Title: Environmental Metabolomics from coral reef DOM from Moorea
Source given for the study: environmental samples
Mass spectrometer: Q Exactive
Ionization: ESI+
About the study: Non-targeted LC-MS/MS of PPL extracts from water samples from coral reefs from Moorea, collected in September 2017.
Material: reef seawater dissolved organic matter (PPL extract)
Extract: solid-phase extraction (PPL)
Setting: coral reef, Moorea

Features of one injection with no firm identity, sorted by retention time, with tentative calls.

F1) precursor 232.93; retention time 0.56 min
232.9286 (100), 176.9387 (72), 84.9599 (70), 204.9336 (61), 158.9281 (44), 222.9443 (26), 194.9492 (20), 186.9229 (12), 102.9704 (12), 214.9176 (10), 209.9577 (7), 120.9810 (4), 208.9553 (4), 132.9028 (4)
Likely inorganic or metal-containing ion. Confidence 0.80.

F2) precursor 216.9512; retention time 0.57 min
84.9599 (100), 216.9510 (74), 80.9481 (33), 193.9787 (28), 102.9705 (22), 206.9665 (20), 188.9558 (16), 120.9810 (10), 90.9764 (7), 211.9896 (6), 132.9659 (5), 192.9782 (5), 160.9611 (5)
Likely inorganic or metal-containing ion. Confidence 0.80.

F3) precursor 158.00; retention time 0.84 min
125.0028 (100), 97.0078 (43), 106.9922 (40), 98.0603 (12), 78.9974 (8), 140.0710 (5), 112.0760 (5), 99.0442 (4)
No confident formula. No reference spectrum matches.

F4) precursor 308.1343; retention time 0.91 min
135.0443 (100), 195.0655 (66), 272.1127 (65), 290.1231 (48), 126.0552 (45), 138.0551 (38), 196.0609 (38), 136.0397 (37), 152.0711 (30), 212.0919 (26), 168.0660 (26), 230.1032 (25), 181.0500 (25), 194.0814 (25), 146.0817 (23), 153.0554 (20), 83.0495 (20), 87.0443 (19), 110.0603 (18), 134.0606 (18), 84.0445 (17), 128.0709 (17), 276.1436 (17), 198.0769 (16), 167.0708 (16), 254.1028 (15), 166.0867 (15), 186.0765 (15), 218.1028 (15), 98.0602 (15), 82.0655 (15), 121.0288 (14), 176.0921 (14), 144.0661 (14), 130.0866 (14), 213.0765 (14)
Low-mass fragments fit 146.0817 C6H12NO3+, 144.0661 C6H10NO3+, 130.0866 C6H12NO2+, 128.0709 C6H10NO2+, 126.0552 C6H8NO2+, 110.0603 C6H8NO+, 98.0602 C5H8NO+, 87.0443 C4H7O2+, 84.0445 C4H6NO+, 83.0495 C5H7O+, 82.0655 C5H8N+. Commonly read as 84.0445 (glutamate or glutamine fragment), though other structures fit. No confident formula. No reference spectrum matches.

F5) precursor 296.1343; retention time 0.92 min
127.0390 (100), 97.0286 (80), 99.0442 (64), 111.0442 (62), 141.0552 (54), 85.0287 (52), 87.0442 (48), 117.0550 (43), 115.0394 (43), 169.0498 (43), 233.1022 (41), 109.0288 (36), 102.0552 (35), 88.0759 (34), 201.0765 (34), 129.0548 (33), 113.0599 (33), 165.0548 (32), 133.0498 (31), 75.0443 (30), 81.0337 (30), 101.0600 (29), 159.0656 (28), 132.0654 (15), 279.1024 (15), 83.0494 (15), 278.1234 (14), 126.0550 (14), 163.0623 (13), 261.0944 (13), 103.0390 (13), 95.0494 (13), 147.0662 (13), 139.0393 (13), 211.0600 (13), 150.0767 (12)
Low-mass fragments fit 159.0656 C7H11O4+, 150.0767 C5H12NO4+, 133.0498 C5H9O4+, 132.0654 C5H10NO3+, 129.0548 C6H9O3+, 117.0550 C5H9O3+, 115.0394 C5H7O3+, 113.0599 C6H9O2+, 103.0390 C4H7O3+, 102.0552 C4H8NO2+, 101.0600 C5H9O2+, 99.0442 C5H7O2+, 95.0494 C6H7O+, 88.0759 C4H10NO+, 87.0442 C4H7O2+, 85.0287 C4H5O2+, 83.0494 C5H7O+, 81.0337 C5H5O+, 75.0443 C3H7O2+. No confident formula. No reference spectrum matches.

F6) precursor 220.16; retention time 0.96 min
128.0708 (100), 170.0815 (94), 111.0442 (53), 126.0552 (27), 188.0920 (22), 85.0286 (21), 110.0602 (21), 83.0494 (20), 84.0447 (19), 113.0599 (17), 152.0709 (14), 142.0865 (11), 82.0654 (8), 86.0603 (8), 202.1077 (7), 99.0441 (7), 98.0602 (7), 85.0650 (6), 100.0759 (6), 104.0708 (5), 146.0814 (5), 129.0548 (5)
No confident formula. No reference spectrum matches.

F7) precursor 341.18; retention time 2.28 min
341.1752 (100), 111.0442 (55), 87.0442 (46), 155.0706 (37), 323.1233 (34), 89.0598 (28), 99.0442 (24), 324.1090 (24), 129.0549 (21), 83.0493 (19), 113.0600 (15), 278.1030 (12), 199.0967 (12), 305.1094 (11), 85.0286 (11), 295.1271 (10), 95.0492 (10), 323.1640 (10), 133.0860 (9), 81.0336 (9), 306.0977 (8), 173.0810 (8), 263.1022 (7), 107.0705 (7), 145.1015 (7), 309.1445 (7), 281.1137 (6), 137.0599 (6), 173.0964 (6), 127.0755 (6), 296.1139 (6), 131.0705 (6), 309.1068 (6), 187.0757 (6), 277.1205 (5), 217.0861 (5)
Low-mass fragments fit 173.0810 C8H13O4+, 155.0706 C8H11O3+, 145.1015 C11H13+, 137.0599 C8H9O2+, 133.0860 C6H13O3+, 131.0705 C6H11O3+, 129.0549 C6H9O3+, 127.0755 C7H11O2+, 113.0600 C6H9O2+, 111.0442 C6H7O2+, 107.0705 C4H11O3+, 99.0442 C5H7O2+, 95.0492 C6H7O+, 89.0598 C4H9O2+, 87.0442 C4H7O2+, 85.0286 C4H5O2+, 83.0493 C5H7O+, 81.0336 C5H5O+. Commonly read as 133.0860 (polyethylene glycol unit), 89.0598 (polyethylene glycol unit), though other structures fit. No confident formula. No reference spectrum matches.

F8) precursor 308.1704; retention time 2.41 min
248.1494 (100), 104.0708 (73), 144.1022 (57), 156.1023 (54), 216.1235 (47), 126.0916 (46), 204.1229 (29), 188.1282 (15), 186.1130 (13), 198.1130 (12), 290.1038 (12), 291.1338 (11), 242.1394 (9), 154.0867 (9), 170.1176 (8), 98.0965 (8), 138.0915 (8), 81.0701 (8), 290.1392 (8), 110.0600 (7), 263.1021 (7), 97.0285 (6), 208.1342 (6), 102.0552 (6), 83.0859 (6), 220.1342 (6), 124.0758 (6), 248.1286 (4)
Low-mass fragments fit 170.1176 C9H16NO2+, 156.1023 C8H14NO2+, 144.1022 C7H14NO2+, 126.0916 C7H12NO+, 104.0708 C4H10NO2+, 102.0552 C4H8NO2+, 98.0965 C6H12N+, 97.0285 C5H5O2+, 83.0859 C6H11+, 81.0701 C6H9+. No confident formula. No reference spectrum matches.

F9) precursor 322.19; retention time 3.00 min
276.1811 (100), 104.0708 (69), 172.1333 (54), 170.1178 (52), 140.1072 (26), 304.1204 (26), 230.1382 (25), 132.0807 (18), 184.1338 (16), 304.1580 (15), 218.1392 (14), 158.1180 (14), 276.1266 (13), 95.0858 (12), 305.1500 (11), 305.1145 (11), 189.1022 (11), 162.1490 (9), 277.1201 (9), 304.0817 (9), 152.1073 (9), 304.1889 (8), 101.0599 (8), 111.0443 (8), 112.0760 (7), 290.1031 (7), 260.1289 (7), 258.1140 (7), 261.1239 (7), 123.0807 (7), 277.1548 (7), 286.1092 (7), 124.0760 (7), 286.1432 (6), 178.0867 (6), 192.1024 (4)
Low-mass fragments fit 172.1333 C9H18NO2+, 170.1178 C9H16NO2+, 162.1490 C8H20NO2+, 158.1180 C8H16NO2+, 152.1073 C9H14NO+, 140.1072 C8H14NO+, 132.0807 C9H10N+, 124.0760 C7H10NO+, 123.0807 C8H11O+, 112.0760 C6H10NO+, 111.0443 C6H7O2+, 104.0708 C4H10NO2+, 101.0599 C5H9O2+, 95.0858 C7H11+. No confident formula. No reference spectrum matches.

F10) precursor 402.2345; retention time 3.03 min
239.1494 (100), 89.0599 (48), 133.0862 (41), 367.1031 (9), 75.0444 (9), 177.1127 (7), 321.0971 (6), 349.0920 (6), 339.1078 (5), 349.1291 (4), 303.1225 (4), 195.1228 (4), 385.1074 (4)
Low-mass fragments fit 133.0862 C6H13O3+, 89.0599 C4H9O2+, 75.0444 C3H7O2+. Commonly read as 133.0862 (polyethylene glycol unit), 89.0599 (polyethylene glycol unit), though other structures fit. No confident formula. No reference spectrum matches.

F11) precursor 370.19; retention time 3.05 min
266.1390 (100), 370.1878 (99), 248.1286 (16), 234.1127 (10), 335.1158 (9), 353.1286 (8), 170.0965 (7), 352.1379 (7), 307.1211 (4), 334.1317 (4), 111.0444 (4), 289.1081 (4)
Likely metal adduct ion. Confidence 0.51.

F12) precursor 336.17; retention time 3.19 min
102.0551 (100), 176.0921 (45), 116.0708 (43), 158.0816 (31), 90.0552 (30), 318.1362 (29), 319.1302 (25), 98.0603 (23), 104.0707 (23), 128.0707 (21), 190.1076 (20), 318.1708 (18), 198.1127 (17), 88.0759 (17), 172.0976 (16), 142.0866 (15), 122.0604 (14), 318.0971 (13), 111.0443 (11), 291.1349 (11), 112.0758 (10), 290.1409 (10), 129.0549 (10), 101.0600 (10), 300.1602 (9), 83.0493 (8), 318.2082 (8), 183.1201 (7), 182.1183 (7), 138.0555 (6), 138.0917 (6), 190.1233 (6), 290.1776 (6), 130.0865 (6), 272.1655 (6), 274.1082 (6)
Low-mass fragments fit 172.0976 C8H14NO3+, 158.0816 C7H12NO3+, 142.0866 C7H12NO2+, 138.0917 C8H12NO+, 138.0555 C7H8NO2+, 130.0865 C6H12NO2+, 129.0549 C6H9O3+, 128.0707 C6H10NO2+, 122.0604 C7H8NO+, 116.0708 C5H10NO2+, 112.0758 C6H10NO+, 111.0443 C6H7O2+, 104.0707 C4H10NO2+, 102.0551 C4H8NO2+, 101.0600 C5H9O2+, 98.0603 C5H8NO+, 90.0552 C3H8NO2+, 88.0759 C4H10NO+, 83.0493 C5H7O+. No confident formula. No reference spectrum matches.

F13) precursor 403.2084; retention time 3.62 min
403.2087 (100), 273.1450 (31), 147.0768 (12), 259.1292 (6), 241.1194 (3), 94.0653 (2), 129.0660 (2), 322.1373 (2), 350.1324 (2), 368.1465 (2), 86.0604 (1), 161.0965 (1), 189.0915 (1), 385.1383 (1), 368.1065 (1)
Low-mass fragments fit 147.0768 C5H11N2O3+, 129.0660 C5H9N2O2+, 94.0653 C6H8N+. No confident formula. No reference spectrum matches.

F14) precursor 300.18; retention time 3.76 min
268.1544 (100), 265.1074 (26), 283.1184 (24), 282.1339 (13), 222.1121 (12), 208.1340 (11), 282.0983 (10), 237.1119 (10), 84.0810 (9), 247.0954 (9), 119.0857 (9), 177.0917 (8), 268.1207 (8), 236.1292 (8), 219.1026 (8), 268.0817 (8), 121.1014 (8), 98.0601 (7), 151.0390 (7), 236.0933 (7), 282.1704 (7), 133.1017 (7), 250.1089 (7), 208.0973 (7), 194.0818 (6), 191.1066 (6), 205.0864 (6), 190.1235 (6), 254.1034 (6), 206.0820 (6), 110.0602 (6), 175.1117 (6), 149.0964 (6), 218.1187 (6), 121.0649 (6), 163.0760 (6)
Low-mass fragments fit 149.0964 C10H13O+, 133.1017 C10H13+, 121.1014 C9H13+, 121.0649 C8H9O+, 119.0857 C9H11+, 110.0602 C6H8NO+, 98.0601 C5H8NO+, 84.0810 C5H10N+. No confident formula. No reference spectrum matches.

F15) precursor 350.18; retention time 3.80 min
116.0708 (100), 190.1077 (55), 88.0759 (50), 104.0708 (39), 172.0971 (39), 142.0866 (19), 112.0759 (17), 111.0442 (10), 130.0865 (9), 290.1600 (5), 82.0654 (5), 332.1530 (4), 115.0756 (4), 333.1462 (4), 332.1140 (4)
Low-mass fragments fit 172.0971 C8H14NO3+, 142.0866 C7H12NO2+, 130.0865 C6H12NO2+, 116.0708 C5H10NO2+, 112.0759 C6H10NO+, 111.0442 C6H7O2+, 104.0708 C4H10NO2+, 88.0759 C4H10NO+. No confident formula. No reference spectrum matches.
